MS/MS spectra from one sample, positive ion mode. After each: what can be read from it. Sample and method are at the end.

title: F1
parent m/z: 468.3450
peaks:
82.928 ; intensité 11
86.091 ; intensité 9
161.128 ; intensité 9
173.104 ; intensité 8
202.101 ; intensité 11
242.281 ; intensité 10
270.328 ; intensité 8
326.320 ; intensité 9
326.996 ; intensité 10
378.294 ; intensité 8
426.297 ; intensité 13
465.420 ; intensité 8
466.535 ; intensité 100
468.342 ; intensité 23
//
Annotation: Neutral losses: C3H6 to 426.297. Eluted at 9.7 min.

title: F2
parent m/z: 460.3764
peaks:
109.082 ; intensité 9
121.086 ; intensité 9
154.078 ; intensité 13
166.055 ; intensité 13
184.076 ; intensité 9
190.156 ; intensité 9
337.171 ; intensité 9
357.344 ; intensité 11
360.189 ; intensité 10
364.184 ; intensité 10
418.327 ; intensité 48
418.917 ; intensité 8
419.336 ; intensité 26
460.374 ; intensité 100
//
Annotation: Neutral losses: C3H6 to 418.327. Fragments with one fitting formula: 121.086 C5H13O3+. Formula candidates: C29H50NO3+ 0.20. Eluted at 9.9 min.

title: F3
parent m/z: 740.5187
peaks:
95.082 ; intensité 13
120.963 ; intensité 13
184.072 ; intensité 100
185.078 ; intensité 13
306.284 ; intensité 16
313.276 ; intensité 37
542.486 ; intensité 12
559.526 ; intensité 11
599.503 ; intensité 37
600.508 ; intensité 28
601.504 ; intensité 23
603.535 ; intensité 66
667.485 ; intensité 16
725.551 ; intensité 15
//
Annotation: Fragment formulas: 603.535 C39H71O4+, 599.503 C39H67O4+. Tentative composition C41H75NO8P+. Likely class: Glycerophospholipids. Confidence 0.81. Eluted at 9.9 min.

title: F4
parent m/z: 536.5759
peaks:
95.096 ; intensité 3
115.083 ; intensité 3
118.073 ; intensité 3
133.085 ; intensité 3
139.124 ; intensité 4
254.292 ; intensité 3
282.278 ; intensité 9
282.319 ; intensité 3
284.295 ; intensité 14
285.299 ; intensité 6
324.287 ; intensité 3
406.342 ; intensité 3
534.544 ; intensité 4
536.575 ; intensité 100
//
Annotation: Tentative composition C36H74NO+. Eluted at 10.0 min.

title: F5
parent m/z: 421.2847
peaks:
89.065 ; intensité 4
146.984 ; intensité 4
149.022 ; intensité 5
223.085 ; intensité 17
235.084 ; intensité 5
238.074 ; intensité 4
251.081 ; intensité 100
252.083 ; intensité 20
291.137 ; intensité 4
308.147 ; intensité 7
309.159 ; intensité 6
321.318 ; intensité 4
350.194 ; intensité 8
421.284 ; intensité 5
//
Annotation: C27H37N2O2+; most likely C27H36N2O2 as [M+H]+. No structure assigned. A better scan would help confirm this. Confidence 0.71. Eluted at 10.2 min.
Ranked candidates for C27H36N2O2 [M+H]+: 1-(2-ethylhexylamino)-4-(pentylamino)anthracene-9,10-dione, CCCCCNc1ccc(NCC(CC)CCCC)c2c1C(=O)c1ccccc1C2=O, p=24% | CCCCC(CC)CNc1ccc(NCCC(C)C)c2c1C(=O)c1ccccc1C2=O, p=11% | other, p=65%

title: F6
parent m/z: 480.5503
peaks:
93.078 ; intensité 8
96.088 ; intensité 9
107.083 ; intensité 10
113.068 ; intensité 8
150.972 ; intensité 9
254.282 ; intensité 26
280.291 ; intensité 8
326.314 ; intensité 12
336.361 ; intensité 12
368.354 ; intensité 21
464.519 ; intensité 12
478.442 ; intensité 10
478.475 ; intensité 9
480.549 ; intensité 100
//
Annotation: Fragment formulas: 464.519 C32H66N+, 254.282 C17H36N+. Tentative composition C33H70N+. Eluted at 10.4 min.

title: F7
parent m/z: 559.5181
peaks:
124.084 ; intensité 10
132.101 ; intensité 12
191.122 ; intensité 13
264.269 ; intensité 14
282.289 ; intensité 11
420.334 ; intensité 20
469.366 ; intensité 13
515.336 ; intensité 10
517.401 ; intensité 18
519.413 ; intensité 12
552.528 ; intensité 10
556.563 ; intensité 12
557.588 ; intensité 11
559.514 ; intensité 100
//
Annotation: The ion is C34H68N2NaO2+. This ion alone may not settle the call. Eluted at 10.4 min.

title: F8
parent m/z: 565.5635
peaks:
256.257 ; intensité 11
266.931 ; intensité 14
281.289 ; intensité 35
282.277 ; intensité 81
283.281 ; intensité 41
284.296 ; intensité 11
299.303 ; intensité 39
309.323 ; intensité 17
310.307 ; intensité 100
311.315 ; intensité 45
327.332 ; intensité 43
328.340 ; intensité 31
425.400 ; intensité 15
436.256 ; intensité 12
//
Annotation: Tentative composition C36H73N2O2+. Confidence 0.58. Eluted at 10.6 min.
Ranked candidates for C36H72N2O2 [M+H]+: N-[2-(hexadecanoylamino)ethyl]octadecanamide, CCCCCCCCCCCCCCCCCC(=O)NCCNC(=O)CCCCCCCCCCCCCCC, p=20% | N-[4-(hexadecanoylamino)butyl]hexadecanamide, CCCCCCCCCCCCCCCC(=O)NCCCCNC(=O)CCCCCCCCCCCCCCC, p=14% | other, p=66%

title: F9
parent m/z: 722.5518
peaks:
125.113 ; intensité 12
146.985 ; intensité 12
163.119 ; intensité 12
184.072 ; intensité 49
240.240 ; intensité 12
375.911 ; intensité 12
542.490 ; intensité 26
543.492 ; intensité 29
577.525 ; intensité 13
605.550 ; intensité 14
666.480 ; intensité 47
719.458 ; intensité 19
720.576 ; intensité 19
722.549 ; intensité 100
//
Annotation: Neutral losses: C6H12O6 to 542.490. Eluted at 10.8 min.

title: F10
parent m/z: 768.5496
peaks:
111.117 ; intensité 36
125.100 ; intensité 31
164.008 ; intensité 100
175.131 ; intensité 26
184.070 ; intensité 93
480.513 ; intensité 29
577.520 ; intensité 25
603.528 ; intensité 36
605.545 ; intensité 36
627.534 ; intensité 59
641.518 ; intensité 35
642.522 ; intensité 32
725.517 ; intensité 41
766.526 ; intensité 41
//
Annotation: Fragments with one fitting formula: 111.117 C8H15+. Eluted at 10.9 min.

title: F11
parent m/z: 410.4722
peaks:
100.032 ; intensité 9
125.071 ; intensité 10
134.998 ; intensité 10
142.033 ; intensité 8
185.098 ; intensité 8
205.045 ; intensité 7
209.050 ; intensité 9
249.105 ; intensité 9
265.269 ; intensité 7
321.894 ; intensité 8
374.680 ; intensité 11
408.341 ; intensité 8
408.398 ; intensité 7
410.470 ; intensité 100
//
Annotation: Tentative composition C28H60N+. A better scan would help confirm this. Eluted at 11.0 min.

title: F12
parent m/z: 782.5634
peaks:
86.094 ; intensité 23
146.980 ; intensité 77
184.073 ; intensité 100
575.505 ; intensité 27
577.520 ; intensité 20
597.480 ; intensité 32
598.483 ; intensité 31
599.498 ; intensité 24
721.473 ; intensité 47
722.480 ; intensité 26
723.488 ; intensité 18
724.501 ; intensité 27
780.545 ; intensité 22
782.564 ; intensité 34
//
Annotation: Neutral losses: C3H9N to 723.488. Likely the lipid PC 36:4 (C44H80NO8P, [M+H]+). Confidence 0.90. Eluted at 11.2 min.

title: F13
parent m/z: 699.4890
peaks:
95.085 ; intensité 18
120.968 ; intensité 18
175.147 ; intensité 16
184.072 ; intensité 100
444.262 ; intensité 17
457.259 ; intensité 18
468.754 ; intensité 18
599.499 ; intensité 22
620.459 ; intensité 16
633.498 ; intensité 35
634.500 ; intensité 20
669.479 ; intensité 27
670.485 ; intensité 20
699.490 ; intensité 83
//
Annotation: Neutral losses: CH2O to 669.479. Formula candidates: C37H73NaO8P+ 0.22. Eluted at 11.4 min.

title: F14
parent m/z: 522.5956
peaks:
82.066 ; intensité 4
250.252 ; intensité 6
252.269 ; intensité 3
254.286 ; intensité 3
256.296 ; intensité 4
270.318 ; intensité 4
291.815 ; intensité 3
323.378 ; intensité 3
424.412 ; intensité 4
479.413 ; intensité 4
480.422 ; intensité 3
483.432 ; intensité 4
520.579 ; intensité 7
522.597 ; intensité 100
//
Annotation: Tentative composition C36H76N+. Eluted at 11.8 min.

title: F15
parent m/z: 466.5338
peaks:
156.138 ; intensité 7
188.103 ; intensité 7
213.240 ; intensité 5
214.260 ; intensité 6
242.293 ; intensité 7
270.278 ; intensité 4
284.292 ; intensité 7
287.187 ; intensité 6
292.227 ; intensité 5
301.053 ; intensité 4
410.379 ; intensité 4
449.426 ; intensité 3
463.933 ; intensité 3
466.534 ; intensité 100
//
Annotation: Tentative composition C32H68N+. A better scan would help confirm this. Eluted at 11.8 min.

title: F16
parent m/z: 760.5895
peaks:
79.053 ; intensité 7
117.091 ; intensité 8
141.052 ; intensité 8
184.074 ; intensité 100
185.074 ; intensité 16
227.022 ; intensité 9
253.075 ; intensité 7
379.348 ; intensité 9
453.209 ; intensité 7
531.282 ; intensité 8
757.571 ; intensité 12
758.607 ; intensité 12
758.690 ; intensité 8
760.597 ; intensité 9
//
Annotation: Tentative composition C42H83NO8P+. Likely class: Glycerophospholipids. Confidence 0.58. Eluted at 12.1 min.

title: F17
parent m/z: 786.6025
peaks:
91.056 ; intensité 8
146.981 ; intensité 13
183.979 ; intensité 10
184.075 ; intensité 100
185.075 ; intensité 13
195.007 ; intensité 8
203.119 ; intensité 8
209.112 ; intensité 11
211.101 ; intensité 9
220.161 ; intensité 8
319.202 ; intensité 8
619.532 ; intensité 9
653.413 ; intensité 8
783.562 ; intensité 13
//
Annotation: Tentative composition C44H85NO8P+. Likely class: Glycerophospholipids. Confidence 0.75. Eluted at 12.2 min.

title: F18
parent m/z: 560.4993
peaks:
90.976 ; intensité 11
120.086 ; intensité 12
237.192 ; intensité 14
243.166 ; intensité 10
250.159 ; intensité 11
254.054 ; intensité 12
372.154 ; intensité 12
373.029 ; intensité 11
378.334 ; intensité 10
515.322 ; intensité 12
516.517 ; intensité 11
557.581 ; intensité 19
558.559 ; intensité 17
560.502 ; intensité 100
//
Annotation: The ion is C34H67NNaO3+. This ion alone may not settle the call. Eluted at 12.4 min.

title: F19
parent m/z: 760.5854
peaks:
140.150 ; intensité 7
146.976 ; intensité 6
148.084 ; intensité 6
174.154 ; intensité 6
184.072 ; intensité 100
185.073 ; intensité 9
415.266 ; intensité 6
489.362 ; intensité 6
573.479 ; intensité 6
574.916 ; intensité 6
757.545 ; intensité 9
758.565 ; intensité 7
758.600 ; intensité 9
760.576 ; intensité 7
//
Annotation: Likely the lipid PC 34:1 (C42H82NO8P, [M+H]+). Confidence 0.75. Eluted at 12.7 min.

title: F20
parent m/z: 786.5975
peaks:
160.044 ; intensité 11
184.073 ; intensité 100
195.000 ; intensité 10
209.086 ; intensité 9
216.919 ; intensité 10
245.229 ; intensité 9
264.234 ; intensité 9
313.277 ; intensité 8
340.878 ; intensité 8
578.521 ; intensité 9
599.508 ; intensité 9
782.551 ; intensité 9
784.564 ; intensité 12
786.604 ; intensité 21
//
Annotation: Tentative composition C44H85NO8P+. Likely class: Glycerophospholipids. Confidence 0.75. Eluted at 12.7 min.

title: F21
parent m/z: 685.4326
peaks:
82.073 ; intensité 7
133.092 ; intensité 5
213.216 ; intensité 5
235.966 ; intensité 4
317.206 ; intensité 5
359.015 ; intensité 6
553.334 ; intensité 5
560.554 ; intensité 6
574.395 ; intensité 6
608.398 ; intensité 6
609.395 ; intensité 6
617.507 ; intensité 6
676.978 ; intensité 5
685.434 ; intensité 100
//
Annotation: Tentative composition C42H63NaO4P+. This ion alone may not settle the call. Eluted at 12.8 min.

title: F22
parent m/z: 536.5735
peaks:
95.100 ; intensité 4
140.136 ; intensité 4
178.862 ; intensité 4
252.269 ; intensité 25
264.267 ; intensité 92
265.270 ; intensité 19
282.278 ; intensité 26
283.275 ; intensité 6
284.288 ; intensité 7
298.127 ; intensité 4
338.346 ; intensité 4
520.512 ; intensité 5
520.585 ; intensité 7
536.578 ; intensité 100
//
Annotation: Formula candidates: C36H74NO+ 0.22. Eluted at 12.8 min.

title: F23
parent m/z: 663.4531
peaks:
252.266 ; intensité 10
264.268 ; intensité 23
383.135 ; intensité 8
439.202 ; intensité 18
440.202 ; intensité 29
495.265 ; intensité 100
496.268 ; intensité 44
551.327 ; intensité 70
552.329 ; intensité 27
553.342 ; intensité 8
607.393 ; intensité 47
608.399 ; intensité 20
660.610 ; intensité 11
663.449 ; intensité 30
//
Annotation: Neutral losses: C4H8 to 607.393. Fragment formulas: 551.327 C34H48O4P+, 495.265 C30H40O4P+. Tentatively Tris(2,4-di-tert-butylphenyl)phosphate, CC(C)(C)c1ccc(OP(=O)(Oc2ccc(C(C)(C)C)cc2C(C)(C)C)Oc2ccc(C(C)(C)C)cc2C(C)(C)C)c(C(C)(C)C)c1 (C42H63O4P, [M+H]+). Likely class: Organic phosphoric acids and derivatives. Confidence 0.60. Eluted at 12.9 min.
Ranked candidates for C42H63O4P [M+H]+: Tris(2,4-di-tert-butylphenyl)phosphate, CC(C)(C)c1ccc(OP(=O)(Oc2ccc(C(C)(C)C)cc2C(C)(C)C)Oc2ccc(C(C)(C)C)cc2C(C)(C)C)c(C(C)(C)C)c1, p=60% | other, p=40%

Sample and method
Species named by the depositors: Homo sapiens
Acquired on: maXis
Preparation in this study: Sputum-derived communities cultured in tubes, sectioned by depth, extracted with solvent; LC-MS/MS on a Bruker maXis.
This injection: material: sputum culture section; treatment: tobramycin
Dataset: 3D WinCF Tubes
